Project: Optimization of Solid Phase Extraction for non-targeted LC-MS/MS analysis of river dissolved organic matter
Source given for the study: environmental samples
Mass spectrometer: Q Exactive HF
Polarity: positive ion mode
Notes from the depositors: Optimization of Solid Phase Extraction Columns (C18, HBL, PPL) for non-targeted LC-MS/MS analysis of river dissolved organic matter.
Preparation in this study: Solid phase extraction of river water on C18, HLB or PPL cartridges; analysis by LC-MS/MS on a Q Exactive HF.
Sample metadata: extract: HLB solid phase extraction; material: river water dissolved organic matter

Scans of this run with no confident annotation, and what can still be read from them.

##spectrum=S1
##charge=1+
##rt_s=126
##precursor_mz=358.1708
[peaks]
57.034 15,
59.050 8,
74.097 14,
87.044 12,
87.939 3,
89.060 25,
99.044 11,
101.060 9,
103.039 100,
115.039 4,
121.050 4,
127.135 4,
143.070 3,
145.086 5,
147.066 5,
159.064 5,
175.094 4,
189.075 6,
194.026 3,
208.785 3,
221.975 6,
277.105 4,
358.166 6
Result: By mass alone: 103.039 C4H7O3+, 89.060 C4H9O2+, 74.097 C4H12N+. Possible markers: 89.060 (polyethylene glycol unit). Candidate ion formulas, none certain: C13H28NO10+ 0.65. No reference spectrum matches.

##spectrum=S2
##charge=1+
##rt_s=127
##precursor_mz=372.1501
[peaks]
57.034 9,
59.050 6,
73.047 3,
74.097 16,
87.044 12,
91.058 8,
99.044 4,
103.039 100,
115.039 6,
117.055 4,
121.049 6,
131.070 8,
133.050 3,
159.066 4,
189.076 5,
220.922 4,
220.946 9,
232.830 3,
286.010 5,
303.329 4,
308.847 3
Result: C13H26NO11+; most likely C13H22O11 as [M+NH4]+. No structure assigned.

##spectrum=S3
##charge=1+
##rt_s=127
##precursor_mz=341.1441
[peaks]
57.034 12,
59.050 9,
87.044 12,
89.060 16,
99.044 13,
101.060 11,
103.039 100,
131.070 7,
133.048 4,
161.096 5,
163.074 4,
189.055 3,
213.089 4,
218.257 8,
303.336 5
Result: Tentative composition C13H25O10+.

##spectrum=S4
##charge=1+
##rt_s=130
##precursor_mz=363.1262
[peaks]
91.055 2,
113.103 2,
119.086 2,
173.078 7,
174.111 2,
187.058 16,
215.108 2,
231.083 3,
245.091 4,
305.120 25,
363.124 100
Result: Precursor loses C5H8O4 to 231.083. By mass alone: 119.086 C9H11+, 91.055 C7H7+. No formula scored well. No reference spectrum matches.

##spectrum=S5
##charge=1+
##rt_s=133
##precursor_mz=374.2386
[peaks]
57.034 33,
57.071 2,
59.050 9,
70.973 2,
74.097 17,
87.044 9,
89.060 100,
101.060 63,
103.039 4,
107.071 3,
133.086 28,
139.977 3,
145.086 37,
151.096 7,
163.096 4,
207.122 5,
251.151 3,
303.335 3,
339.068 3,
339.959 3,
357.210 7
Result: Tentatively 1,3-bis[2-[2-(2-hydroxyethoxy)ethoxy]ethoxy]propan-2-ol, OCCOCCOCCOCC(O)COCCOCCOCCO or a related isomer (C15H32O9, [M+NH4]+).
Ranked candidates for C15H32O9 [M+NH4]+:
  1,3-bis[2-[2-(2-hydroxyethoxy)ethoxy]ethoxy]propan-2-ol, OCCOCCOCCOCC(O)COCCOCCOCCO, p=0.32
  OCCOCCOCC(COCCOCCO)OCCOCCO, p=0.07
  OCCOCCOCCOCCOCCOCCOCC(O)CO, p=0.04
  other, p=0.57

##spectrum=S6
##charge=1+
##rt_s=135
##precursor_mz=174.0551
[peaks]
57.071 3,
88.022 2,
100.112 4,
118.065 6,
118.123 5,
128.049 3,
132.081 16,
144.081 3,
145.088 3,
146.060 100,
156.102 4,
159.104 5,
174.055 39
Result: Precursor loses CO to 146.060. Tentative composition C10H8NO2+.

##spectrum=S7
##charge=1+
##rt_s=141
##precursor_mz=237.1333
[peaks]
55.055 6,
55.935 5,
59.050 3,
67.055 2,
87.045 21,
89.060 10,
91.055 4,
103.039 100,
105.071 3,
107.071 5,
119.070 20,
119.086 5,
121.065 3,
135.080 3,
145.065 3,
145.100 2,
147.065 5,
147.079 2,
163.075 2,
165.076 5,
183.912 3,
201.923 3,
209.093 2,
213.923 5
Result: C10H21O6+; most likely C10H20O6 as [M+H]+. No structure assigned.

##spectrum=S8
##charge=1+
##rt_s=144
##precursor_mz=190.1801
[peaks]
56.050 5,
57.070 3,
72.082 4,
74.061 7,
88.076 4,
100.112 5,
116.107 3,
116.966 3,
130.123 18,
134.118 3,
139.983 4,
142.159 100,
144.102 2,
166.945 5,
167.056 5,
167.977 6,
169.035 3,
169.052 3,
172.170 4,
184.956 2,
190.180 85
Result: C10H24NO2+; most likely C10H23NO2 as [M+H]+. No structure assigned. Likely class: Organonitrogen compounds.
Ranked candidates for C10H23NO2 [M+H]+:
  N-butyl-N-(2-hydroxyethyl)butan-1-amine oxide, CCCC[N+]([O-])(CCO)CCCC (in silico), p=0.09
  2-(dibutylamino)ethane-1,1-diol, CCCCN(CCCC)CC(O)O, p=0.07
  other, p=0.84

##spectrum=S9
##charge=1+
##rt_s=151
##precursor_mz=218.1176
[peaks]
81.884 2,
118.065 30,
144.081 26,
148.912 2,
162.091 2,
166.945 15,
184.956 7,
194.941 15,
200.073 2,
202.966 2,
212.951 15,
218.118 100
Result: Tentative composition C13H16NO2+.

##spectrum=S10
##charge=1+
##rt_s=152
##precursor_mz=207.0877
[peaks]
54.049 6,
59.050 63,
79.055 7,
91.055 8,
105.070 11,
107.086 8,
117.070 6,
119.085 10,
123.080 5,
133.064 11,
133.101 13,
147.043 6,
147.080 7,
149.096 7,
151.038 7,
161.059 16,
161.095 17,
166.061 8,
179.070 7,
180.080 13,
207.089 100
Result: Tentative composition C9H11N4O2+. This scan alone may not settle the call.

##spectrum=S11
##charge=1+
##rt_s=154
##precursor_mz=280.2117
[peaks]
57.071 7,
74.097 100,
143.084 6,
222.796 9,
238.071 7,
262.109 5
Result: Tentative composition C13H30NO5+.

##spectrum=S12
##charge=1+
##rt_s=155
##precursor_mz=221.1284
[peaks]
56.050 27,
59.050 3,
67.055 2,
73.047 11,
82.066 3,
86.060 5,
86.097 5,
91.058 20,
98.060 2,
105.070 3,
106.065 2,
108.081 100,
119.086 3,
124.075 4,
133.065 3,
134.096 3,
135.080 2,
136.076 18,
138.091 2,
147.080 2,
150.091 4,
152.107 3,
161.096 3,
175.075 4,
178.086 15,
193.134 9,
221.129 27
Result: C12H17N2O2+; most likely C12H16N2O2 as [M+H]+. No structure assigned.

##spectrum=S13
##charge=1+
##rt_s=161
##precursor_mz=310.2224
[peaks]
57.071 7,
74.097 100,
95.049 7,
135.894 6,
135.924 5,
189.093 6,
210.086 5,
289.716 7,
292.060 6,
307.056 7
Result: Tentative composition C14H32NO6+.

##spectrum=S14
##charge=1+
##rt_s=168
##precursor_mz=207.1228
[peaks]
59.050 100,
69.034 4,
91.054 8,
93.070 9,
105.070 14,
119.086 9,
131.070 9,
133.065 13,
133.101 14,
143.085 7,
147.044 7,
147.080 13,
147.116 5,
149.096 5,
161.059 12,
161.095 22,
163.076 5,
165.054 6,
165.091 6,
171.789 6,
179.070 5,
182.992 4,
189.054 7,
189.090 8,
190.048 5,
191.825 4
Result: C9H19O5+; most likely C9H18O5 as [M+H]+. No structure assigned.

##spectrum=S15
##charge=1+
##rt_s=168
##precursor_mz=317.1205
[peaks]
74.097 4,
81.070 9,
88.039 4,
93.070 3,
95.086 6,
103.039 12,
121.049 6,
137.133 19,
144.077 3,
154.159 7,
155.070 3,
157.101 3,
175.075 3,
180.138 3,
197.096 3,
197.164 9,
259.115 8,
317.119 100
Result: By mass alone: 137.133 C10H17+, 103.039 C4H7O3+, 81.070 C6H9+. Candidate ion formulas, none certain: C10H17N6O6+ 0.24. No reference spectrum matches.

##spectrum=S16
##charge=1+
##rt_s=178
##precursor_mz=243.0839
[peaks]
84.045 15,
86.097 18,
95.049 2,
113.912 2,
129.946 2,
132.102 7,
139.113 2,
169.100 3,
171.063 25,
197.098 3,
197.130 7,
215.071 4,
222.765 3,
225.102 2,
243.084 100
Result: By mass alone: 84.045 C4H6NO+. Possible markers: 84.045 (glutamate or glutamine fragment). No formula scored well. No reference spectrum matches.
